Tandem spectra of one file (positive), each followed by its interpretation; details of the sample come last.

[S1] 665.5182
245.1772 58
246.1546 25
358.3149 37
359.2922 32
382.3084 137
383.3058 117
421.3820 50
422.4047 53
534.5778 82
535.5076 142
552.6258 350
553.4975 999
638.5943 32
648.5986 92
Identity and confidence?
Likely formula C37H68N4O6 ([M+H]+, ion C37H69N4O6+). Likely class: Peptidomimetics. This scan alone may not settle the call. Eluted at 11.7 min.
Peaks:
- 553.4975 C36H63N3O+•
- 535.5076 C35H67O3+

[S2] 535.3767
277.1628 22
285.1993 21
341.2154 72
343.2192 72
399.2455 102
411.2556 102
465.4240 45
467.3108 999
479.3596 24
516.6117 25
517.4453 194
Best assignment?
Tentative composition C35H51O4+. This scan alone may not settle the call. Much of the strong signal is not assigned to this ion. Eluted at 11.8 min.

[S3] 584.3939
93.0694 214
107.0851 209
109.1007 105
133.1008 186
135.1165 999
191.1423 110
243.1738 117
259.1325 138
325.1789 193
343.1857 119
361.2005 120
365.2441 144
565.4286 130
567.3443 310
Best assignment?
By mass alone: 135.1165 C10H15+, 133.1008 C10H13+, 109.1007 C8H13+, 107.0851 C8H11+, 93.0694 C7H9+. Eluted at 12.0 min.

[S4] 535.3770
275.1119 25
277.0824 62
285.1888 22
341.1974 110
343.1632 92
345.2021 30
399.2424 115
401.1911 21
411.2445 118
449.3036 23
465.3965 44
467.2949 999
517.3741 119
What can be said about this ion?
Tentative composition C35H51O4+. This scan alone may not settle the call. Much of the strong signal is not assigned to this ion. Eluted at 12.1 min.

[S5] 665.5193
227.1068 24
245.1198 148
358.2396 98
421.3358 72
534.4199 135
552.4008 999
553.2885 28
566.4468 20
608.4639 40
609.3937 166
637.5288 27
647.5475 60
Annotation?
Tentative composition C37H69N4O6+. This scan alone may not settle the call. Eluted at 11.9 min.
Peaks:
- 552.4008 C30H54N3O6+
- 421.3358 C20H45N4O5+
- 245.1198 C18H15N+•

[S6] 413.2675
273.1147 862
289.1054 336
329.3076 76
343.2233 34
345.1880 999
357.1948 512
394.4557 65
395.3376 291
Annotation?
The ion is C26H37O4+. This scan alone may not settle the call. Much of the strong signal is not assigned to this ion. Eluted at 11.8 min.

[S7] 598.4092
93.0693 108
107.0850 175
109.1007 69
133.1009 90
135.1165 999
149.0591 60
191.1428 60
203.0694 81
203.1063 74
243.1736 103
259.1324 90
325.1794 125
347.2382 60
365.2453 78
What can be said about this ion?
Ranked ion formulas (unconfirmed): C36H56NO6+ (85% of fragment height). Under C36H56NO6+: main product ions: 365.2453 C25H33O2+, 325.1794 C21H25O3+, 259.1324 C16H19O3+, 243.1736 C17H23O+, 203.1063 C13H15O2+, 203.0694 C12H11O3+, 191.1428 C13H19O+, 149.0591 C9H9O2+, 135.1165 C10H15+, 133.1009 C10H13+, 109.1007 C8H13+, 107.0850 C8H11+, 93.0693 C7H9+. Eluted at 12.0 min.

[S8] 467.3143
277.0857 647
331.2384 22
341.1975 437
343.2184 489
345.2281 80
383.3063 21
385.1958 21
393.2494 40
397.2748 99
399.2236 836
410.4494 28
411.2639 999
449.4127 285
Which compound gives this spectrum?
Tentative composition C30H43O4+. This scan alone may not settle the call. Much of the strong signal is not assigned to this ion. Eluted at 12.1 min.

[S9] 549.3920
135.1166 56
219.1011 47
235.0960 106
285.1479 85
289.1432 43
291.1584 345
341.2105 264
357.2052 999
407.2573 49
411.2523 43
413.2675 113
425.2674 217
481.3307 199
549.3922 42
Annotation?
Tentative composition C36H53O4+. Likely class: Prenol lipids. Eluted at 12.1 min.
Peaks:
- 549.3922 C36H53O4+ (precursor)
- 481.3307 C31H45O4+
- 425.2674 C27H37O4+
- 413.2675 C26H37O4+
- 411.2523 C26H35O4+
- 407.2573 C27H35O3+
- 357.2052 C22H29O4+
- 341.2105 C22H29O3+
- 291.1584 C17H23O4+
- 289.1432 C17H21O4+
- 285.1479 C18H21O3+
- 235.0960 C13H15O4+
- 219.1011 C13H15O3+
- 135.1166 C10H15+

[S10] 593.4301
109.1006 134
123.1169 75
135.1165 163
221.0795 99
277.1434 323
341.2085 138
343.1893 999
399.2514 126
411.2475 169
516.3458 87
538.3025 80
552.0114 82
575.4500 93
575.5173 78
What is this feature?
By mass alone: 135.1165 C10H15+, 123.1169 C9H15+, 109.1006 C8H13+. Ranked ion formulas (unconfirmed): C37H57N2O4+ (56% of fragment height). Eluted at 12.1 min.

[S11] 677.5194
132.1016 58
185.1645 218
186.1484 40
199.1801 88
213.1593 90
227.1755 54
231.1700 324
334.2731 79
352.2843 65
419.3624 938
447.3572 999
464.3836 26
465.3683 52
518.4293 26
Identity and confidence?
By mass alone: 132.1016 C6H14NO2+. Ranked ion formulas (unconfirmed): C36H74N2O7P+ (98% of fragment height); C38H69N4O6+ (98% of fragment height). Eluted at 11.7 min.

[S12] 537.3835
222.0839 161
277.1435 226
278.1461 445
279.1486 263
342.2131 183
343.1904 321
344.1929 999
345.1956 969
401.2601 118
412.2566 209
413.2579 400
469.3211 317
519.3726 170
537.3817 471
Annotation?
Tentative composition C35H51O4+. What was isolated is the M+2 isotope of that ion. Eluted at 12.1 min.

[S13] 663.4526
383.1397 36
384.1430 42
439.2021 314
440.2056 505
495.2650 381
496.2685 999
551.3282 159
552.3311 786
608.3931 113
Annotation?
The ion is C42H64O4P+. Eluted at 11.9 min.

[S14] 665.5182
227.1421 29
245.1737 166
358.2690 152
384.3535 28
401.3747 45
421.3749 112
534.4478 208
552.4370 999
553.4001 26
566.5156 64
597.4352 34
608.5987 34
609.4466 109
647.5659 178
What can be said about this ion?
Tentative composition C37H69N4O6+. This scan alone may not settle the call. Eluted at 12.1 min.
Peaks:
- 421.3749 C21H49N4O4+
- 358.2690 C18H36N3O4+
- 245.1737 C13H25O4+

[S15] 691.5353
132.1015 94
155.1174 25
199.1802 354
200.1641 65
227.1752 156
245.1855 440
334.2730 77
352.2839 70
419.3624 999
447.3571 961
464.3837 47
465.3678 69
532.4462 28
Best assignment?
Tentative composition C39H71N4O6+. Eluted at 12.2 min.
Peaks:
- 465.3678 C27H49N2O4+
- 464.3837 C27H50N3O3+
- 447.3571 C27H47N2O3+
- 419.3624 C26H47N2O2+
- 352.2839 C21H38NO3+
- 334.2730 C21H36NO2+
- 245.1855 C12H25N2O3+
- 227.1752 C12H23N2O2+
- 200.1641 C11H22NO2+
- 199.1802 C11H23N2O+
- 132.1015 C6H14NO2+

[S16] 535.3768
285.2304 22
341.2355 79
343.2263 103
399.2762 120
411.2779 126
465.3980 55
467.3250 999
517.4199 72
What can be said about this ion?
Tentative composition C35H51O4+. This scan alone may not settle the call. Much of the strong signal is not assigned to this ion. Eluted at 11.9 min.

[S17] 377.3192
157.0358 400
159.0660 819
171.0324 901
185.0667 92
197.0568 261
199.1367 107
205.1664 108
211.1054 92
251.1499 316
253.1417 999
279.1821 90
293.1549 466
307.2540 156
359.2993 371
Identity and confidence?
The ion is C28H41+. This scan alone may not settle the call. Much of the strong signal is not assigned to this ion. Eluted at 12.0 min.

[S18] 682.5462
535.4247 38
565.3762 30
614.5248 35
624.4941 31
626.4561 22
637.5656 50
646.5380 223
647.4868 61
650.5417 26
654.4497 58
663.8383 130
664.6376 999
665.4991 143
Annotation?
Likely inorganic or metal-containing ion. Eluted at 11.9 min.

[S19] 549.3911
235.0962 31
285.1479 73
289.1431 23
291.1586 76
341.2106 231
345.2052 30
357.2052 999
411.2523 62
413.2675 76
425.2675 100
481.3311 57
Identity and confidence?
Tentative composition C36H53O4+. Likely class: Prenol lipids. Eluted at 11.8 min.
Peaks:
- 481.3311 C31H45O4+
- 425.2675 C27H37O4+
- 413.2675 C26H37O4+
- 411.2523 C26H35O4+
- 357.2052 C22H29O4+
- 341.2106 C22H29O3+
- 291.1586 C17H23O4+
- 285.1479 C18H21O3+

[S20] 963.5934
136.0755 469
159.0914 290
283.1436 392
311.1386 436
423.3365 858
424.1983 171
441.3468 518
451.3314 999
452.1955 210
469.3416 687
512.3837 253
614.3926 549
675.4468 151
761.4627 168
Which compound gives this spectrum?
By mass alone: 159.0914 C10H11N2+, 136.0755 C8H10NO+. Possible markers: 159.0914 (tryptophan immonium), 136.0755 (tyrosine immonium). Eluted at 12.0 min.

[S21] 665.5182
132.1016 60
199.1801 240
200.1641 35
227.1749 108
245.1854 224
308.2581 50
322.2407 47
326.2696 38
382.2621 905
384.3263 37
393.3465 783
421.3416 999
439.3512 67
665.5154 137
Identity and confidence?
Likely formula C37H68N4O6 ([M+H]+, ion C37H69N4O6+). Likely class: Peptidomimetics. Eluted at 11.7 min.
Peaks:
- 665.5154 C37H69N4O6+ (precursor)
- 439.3512 C25H47N2O4+
- 421.3416 C25H45N2O3+
- 393.3465 C24H45N2O2+
- 308.2581 C19H34NO2+
- 245.1854 C12H25N2O3+
- 227.1749 C12H23N2O2+
- 199.1801 C11H23N2O+
- 132.1016 C6H14NO2+

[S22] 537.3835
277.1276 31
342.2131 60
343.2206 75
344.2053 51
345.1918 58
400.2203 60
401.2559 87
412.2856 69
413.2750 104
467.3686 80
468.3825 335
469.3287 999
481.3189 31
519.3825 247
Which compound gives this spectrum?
Tentative composition C35H51O4+. What was isolated is the M+2 isotope of that ion. Eluted at 12.1 min.

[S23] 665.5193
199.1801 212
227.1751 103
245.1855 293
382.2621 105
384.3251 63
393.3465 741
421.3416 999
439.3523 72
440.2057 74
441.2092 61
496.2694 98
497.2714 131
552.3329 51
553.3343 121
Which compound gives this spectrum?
Likely formula C37H68N4O6 ([M+H]+, ion C37H69N4O6+). Eluted at 11.9 min.
Peaks:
- 439.3523 C25H47N2O4+
- 421.3416 C25H45N2O3+
- 393.3465 C24H45N2O2+
- 384.3251 C26H42NO+
- 245.1855 C12H25N2O3+
- 227.1751 C12H23N2O2+
- 199.1801 C11H23N2O+

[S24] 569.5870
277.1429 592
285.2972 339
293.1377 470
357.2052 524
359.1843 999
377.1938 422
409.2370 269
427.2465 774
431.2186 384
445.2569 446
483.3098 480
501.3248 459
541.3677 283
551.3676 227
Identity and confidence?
No annotation. Eluted at 11.9 min.

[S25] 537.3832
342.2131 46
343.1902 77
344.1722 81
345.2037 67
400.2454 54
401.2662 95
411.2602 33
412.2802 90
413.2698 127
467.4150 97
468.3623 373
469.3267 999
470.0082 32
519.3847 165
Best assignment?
Tentative composition C35H51O4+. What was isolated is the M+2 isotope of that ion. Eluted at 11.9 min.

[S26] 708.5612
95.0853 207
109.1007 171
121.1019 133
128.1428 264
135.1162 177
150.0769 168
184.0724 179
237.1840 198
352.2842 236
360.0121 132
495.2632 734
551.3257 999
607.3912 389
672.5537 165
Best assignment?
By mass alone: 150.0769 C6H8N5+, 135.1162 C10H15+, 128.1428 C8H18N+, 109.1007 C8H13+, 95.0853 C7H11+. Eluted at 12.2 min.

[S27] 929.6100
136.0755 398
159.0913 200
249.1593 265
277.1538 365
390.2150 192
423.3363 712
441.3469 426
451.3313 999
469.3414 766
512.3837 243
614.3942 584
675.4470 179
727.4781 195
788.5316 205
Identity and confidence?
By mass alone: 159.0913 C10H11N2+, 136.0755 C8H10NO+. Possible markers: 159.0913 (tryptophan immonium), 136.0755 (tyrosine immonium). Eluted at 12.2 min.

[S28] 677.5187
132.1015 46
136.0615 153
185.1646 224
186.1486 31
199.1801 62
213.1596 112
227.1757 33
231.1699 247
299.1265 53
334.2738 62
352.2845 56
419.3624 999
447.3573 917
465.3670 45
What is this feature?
By mass alone: 136.0615 C5H6N5+. Possible markers: 136.0615 (protonated adenine). Ranked ion formulas (unconfirmed): C38H69N4O6+ (92% of fragment height). Eluted at 11.8 min.

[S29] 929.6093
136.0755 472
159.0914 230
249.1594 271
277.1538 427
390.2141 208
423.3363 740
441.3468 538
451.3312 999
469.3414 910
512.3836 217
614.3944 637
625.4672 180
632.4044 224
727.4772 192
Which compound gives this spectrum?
By mass alone: 159.0914 C10H11N2+, 136.0755 C8H10NO+. Possible markers: 159.0914 (tryptophan immonium), 136.0755 (tyrosine immonium). Eluted at 11.7 min.

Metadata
Source given for the study: soil microbial community
Mass spectrometer: LTQ Orbitrap Velos Pro
Material: arid grassland soil
Treatment: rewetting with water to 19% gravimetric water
Time: 30 min after wet-up
Method: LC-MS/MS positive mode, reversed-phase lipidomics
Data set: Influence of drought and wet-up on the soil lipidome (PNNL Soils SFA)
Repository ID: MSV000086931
